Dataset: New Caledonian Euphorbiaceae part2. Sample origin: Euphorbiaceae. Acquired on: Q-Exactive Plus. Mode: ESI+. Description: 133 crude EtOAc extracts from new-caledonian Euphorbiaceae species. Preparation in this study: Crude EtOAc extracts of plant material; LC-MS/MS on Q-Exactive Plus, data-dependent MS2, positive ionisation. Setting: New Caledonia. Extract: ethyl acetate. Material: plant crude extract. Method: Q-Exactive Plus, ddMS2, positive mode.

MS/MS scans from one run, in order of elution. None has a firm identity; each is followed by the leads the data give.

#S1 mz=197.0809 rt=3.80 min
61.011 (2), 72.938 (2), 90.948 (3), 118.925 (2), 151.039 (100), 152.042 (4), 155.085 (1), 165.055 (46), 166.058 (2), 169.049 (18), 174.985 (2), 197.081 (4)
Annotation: No confident formula. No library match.

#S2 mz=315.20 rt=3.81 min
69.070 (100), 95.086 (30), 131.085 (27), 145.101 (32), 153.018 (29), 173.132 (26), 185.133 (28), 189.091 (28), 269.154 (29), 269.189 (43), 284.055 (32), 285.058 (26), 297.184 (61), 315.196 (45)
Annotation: By mass alone: 95.086 C7H11+, 69.070 C5H9+. No confident formula. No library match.

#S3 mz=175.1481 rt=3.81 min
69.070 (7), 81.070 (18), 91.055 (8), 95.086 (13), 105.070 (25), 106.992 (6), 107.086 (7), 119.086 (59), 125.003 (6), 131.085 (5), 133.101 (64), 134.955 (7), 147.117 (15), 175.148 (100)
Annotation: By mass alone: 147.117 C11H15+, 131.085 C10H11+, 119.086 C9H11+, 107.086 C8H11+, 105.070 C8H9+, 95.086 C7H11+, 91.055 C7H7+, 81.070 C6H9+, 69.070 C5H9+. No confident formula. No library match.

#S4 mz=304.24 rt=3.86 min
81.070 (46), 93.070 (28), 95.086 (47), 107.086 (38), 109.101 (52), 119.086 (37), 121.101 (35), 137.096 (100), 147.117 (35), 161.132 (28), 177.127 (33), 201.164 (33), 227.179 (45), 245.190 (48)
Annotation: By mass alone: 161.132 C12H17+, 147.117 C11H15+, 119.086 C9H11+, 109.101 C8H13+, 107.086 C8H11+, 95.086 C7H11+, 93.070 C7H9+, 81.070 C6H9+. No confident formula. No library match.

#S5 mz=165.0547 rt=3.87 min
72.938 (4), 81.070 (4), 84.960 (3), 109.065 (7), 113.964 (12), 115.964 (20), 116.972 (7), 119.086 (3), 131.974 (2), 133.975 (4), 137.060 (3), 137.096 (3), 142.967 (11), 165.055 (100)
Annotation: By mass alone: 109.065 C7H9O+. No confident formula. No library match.

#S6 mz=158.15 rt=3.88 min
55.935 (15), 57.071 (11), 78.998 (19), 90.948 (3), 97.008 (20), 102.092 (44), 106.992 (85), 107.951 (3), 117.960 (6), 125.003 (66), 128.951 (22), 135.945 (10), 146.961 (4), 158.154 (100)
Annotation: No confident formula. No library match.

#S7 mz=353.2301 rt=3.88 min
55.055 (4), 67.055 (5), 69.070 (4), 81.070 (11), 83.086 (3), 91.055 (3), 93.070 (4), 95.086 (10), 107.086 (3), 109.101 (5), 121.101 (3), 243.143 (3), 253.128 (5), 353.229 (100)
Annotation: By mass alone: 109.101 C8H13+, 107.086 C8H11+, 95.086 C7H11+, 93.070 C7H9+, 91.055 C7H7+, 83.086 C6H11+, 81.070 C6H9+, 69.070 C5H9+, 67.055 C5H7+, 55.055 C4H7+. Often a marker: 91.055 (benzyl or tropylium); isomers are possible. No confident formula. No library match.

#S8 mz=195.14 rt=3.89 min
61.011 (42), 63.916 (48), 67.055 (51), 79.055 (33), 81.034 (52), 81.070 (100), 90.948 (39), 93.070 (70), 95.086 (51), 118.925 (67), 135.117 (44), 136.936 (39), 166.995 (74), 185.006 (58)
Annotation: By mass alone: 95.086 C7H11+, 93.070 C7H9+, 81.070 C6H9+, 81.034 C5H5O+, 79.055 C6H7+, 67.055 C5H7+. No confident formula. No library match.

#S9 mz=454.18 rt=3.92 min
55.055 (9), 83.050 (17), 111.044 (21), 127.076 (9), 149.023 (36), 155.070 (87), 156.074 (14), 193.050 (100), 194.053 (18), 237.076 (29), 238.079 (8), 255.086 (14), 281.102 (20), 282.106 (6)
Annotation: Best ion formula, uncertain: C22H29O10+. What was isolated is the M+1 isotope of that ion. Confidence 0.71.

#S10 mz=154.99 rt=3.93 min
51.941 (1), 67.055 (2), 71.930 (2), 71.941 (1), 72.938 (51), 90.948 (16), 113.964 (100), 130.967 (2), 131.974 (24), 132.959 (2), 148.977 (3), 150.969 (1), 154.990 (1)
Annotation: Likely inorganic or metal-containing ion. Confidence 0.80.

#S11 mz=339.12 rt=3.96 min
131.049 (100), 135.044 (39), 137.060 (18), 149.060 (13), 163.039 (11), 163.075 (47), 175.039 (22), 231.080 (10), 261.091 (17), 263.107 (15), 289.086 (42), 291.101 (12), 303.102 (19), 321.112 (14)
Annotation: No confident formula. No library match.

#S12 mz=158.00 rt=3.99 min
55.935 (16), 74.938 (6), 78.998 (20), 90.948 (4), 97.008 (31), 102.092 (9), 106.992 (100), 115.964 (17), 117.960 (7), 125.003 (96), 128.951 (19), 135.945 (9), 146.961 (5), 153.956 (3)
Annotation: Likely inorganic or metal-containing ion. A better scan would help confirm this. Confidence 0.78.

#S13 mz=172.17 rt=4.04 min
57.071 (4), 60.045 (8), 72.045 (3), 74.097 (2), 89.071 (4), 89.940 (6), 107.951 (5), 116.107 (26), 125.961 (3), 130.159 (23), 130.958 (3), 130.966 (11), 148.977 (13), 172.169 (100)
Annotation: By mass alone: 130.159 C8H20N+, 116.107 C6H14NO+, 74.097 C4H12N+, 72.045 C3H6NO+, 60.045 C2H6NO+, 57.071 C4H9+. No confident formula. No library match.

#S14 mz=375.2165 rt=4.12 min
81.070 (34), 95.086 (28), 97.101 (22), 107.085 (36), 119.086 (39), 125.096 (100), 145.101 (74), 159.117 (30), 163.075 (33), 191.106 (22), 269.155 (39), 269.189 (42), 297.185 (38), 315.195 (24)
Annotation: By mass alone: 159.117 C12H15+, 145.101 C11H13+, 125.096 C8H13O+, 119.086 C9H11+, 107.085 C8H11+, 97.101 C7H13+, 95.086 C7H11+, 81.070 C6H9+. No confident formula. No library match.

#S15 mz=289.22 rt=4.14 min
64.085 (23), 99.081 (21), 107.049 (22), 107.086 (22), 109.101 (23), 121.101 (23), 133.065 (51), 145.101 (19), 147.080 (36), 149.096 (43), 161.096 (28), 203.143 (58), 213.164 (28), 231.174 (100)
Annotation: By mass alone: 99.081 C6H11O+. No confident formula. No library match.
